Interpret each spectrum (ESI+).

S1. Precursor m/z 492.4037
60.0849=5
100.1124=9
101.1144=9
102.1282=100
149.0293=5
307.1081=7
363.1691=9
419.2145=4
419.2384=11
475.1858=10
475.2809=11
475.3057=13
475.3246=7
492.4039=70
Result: Low-mass fragments fit 102.1282 C6H16N+, 100.1124 C6H14N+. tR 7.8 min.

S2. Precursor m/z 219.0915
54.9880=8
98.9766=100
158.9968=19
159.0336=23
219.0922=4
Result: Reads as metal adduct ion. (p = 0.71). tR 7.8 min.

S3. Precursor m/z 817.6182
184.0741=100 "C5H15NO4P+"
185.0760=41
186.0759=32
187.0838=6 "C4H16N2O4P+"
637.6325=43 "C45H81O+"
654.6440=13
655.6411=81
759.5731=98 "C46H80O6P+ (C2H6N2 lost)"
759.6154=13 "C46H84N2O4P+ (C2H2O2 lost)"
799.6838=5
813.6553=5
813.7018=20
Result: Tentative composition C48H86N2O6P+. (p = 0.74). tR 7.9 min.

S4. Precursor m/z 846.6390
184.0738=17 "C5H15NO4P+"
550.3339=1
652.5927=1
663.5751=1
759.5765=1
787.5676=1 "C47H80O7P+ (C3H9N lost)"
787.6418=1
787.6755=1
788.6125=28 "C48H85O6P+•"
788.6722=11
835.6613=1
843.9648=1
846.6364=100 "precursor"
Result: Ion C50H89NO7P+, likely [M+H]+ of C50H88NO7P; structure open. (p = 0.80). tR 7.9 min.

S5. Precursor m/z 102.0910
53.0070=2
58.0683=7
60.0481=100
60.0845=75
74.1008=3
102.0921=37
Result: Tentative composition C5H12NO+. tR 7.9 min.

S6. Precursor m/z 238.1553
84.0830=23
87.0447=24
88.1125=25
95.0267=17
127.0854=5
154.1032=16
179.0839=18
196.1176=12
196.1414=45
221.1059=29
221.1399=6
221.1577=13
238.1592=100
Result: Low-mass fragments fit 88.1125 C5H14N+, 87.0447 C4H7O2+. tR 7.9 min.

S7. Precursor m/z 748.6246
184.0742=17 "C5H15NO4P+"
605.5651=1
607.5710=20 "C39H75O4+"
748.6191=100 "precursor"
Result: Ion C42H87NO7P+, likely [M+H]+ of C42H86NO7P; structure open. Class: Glycerophospholipids. (p = 0.74). tR 7.9 min.

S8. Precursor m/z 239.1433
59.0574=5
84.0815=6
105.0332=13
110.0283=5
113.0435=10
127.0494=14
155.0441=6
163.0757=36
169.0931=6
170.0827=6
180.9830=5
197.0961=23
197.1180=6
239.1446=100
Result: Neutral losses: C3H6 to 197.0961. tR 7.9 min.

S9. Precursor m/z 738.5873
239.2396=1
265.2534=2
369.3546=4 "C27H45+"
439.3086=20 "C25H43O6+"
465.3250=42 "C27H45O6+"
467.3866=2
493.4033=1
549.4908=2
577.5200=49 "C37H69O4+"
703.5810=1
721.5516=1
738.5923=100 "precursor"
Result: Tentative composition C43H80NO8+. tR 8.0 min.

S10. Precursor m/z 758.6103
184.0740=73 "C5H15NO4P+"
617.5875=100 "C41H77O3+"
Result: Tentative composition C43H85NO7P+. (p = 0.83). tR 8.0 min.

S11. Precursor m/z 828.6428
184.0745=11 "C5H15NO4P+"
623.4969=1
645.4865=5 "C36H70O7P+"
768.5213=1
769.4969=5
769.5515=1
810.6908=1
820.7049=1
821.6584=1
825.9938=1
828.6450=100 "precursor"
Result: Tentative composition C47H91NO8P+. A better scan would help confirm this. (p = 0.68). tR 8.0 min.

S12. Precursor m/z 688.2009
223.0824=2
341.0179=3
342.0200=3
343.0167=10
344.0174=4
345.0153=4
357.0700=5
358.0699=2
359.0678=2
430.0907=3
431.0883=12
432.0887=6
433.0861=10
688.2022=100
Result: Ranked ion formulas (unconfirmed): C29H39NO16P+ (100% of fragment height). tR 8.1 min.

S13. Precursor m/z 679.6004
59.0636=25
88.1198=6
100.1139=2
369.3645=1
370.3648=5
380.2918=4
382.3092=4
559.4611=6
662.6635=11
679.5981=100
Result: Tentative composition C41H79N2O5+. This ion alone may not settle the call. tR 8.1 min.

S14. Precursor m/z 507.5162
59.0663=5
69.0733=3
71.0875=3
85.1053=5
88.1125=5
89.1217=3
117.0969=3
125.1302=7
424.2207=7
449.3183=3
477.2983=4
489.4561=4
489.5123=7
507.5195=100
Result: Low-mass fragments fit 88.1125 C5H14N+. tR 8.2 min.

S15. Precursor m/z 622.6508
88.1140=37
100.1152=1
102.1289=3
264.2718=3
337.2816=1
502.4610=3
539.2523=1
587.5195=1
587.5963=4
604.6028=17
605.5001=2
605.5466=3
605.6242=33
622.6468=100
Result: Neutral losses: NH3 to 605.6242. Low-mass fragments fit 102.1289 C6H16N+. tR 8.2 min.

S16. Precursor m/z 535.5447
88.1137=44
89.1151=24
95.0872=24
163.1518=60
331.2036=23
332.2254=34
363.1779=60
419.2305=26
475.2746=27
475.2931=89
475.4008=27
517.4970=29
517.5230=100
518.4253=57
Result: Tentative composition C36H71O2+. This ion alone may not settle the call. tR 8.2 min.

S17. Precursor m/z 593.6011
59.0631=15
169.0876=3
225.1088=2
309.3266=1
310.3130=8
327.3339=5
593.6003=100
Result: Tentative composition C38H77N2O2+. A better scan would help confirm this. tR 8.3 min.

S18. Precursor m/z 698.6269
88.1128=15
295.2274=1 "C18H31O3+"
311.2945=2 "C20H39O2+"
369.3506=15 "C27H45+"
370.3601=3 "C27H46+•"
371.3523=4
397.2842=3
425.3289=7
579.5087=2
579.5353=6 "C37H71O4+"
637.0253=1
663.5793=3
663.6375=5
698.6270=100 "precursor"
Result: Tentative composition C42H84NO6+. A better scan would help confirm this. (p = 0.76). tR 8.3 min.

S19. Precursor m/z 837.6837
654.6139=13
696.6343=2 "C46H82NO3+"
778.6070=23 "C44H86NNaO6P+ (C3H9N lost)"
837.6803=100 "precursor"
Result: Tentative composition C47H95N2NaO6P+. (p = 0.84). tR 8.4 min.

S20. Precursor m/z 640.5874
250.1868=2
339.2856=16
341.3029=19
369.3346=4
605.5488=100 "C39H73O4+ (H2O + NH3 lost)"
605.5839=7
623.5533=3
623.5898=4
640.5839=29 "precursor"
Result: Tentative composition C39H78NO5+. This ion alone may not settle the call. (p = 0.78). tR 8.5 min.

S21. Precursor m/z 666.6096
88.1141=3
293.2854=3
311.2956=15 "C20H39O2+"
337.2771=6
339.2914=21 "C21H39O3+"
341.3010=2
367.3224=18 "C23H43O3+"
369.3437=16
631.5643=100 "C41H75O4+ (H2O + NH3 lost)"
631.6769=2
648.6320=12
649.5348=4
649.5747=10 "C41H77O5+ (NH3 lost)"
649.6663=4
Result: Tentative composition C41H80NO5+. tR 8.5 min.

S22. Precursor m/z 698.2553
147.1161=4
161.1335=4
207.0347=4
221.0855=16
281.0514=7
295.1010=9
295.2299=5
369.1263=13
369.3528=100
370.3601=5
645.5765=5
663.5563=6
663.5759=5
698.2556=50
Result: Reads as siloxane background ion. A better scan would help confirm this. (p = 0.93). tR 8.7 min.

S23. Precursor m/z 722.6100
161.1363=4
259.2422=3
301.2167=3
319.2292=5 "C20H31O3+"
337.2282=3
369.3541=100 "C27H45+"
370.3549=5
579.3565=3
581.5421=8
687.5637=4
705.4966=31
705.5858=5 "C47H77O4+ (NH3 lost)"
705.7248=3
722.6017=47
Result: Probably CE 20:4;O2, C47H76O4, as [M+NH4]+. (p = 0.84). tR 8.7 min.

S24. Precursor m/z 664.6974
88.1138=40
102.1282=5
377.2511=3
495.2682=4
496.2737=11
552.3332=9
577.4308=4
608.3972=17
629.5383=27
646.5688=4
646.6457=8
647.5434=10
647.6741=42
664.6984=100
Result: Tentative composition C44H90NO2+. tR 8.8 min.

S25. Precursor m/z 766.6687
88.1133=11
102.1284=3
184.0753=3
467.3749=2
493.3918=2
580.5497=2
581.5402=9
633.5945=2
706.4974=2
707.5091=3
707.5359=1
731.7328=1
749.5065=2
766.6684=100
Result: Low-mass fragments fit 102.1284 C6H16N+, 88.1133 C5H14N+. tR 8.8 min.

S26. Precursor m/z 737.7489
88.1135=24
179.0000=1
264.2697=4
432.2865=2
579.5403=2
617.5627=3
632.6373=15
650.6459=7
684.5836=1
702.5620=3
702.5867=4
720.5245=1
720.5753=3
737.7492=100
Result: Ranked ion formulas (unconfirmed): C47H97N2O3+ (35% of fragment height). Low-mass fragments fit 88.1135 C5H14N+. tR 8.9 min.

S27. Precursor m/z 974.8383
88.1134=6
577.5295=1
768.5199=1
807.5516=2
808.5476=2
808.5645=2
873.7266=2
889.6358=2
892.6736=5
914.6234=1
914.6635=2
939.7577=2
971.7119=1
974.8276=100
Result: Tentative composition C60H112NO8+. tR 9.0 min.

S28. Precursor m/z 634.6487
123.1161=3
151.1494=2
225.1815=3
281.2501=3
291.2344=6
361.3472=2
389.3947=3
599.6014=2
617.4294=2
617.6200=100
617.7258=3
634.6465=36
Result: Tentative composition C42H84NO2+. A better scan would help confirm this. tR 9.1 min.

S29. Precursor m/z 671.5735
135.1192=4
147.1162=3
149.1365=4
161.1313=7
175.1527=4
203.1827=4
243.2191=2
257.2170=3
285.2435=3
303.2285=6
367.3404=9
369.3514=83 "C27H45+"
669.4556=3
671.5734=100 "precursor"
Result: Probably CE 20:5, C47H74O2, as [M+H]+. (p = 0.73). tR 9.1 min.

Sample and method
Organism: Mus musculus
Run details: enos background: +/+; material: plasma; health: control; genotype: db/m
Title: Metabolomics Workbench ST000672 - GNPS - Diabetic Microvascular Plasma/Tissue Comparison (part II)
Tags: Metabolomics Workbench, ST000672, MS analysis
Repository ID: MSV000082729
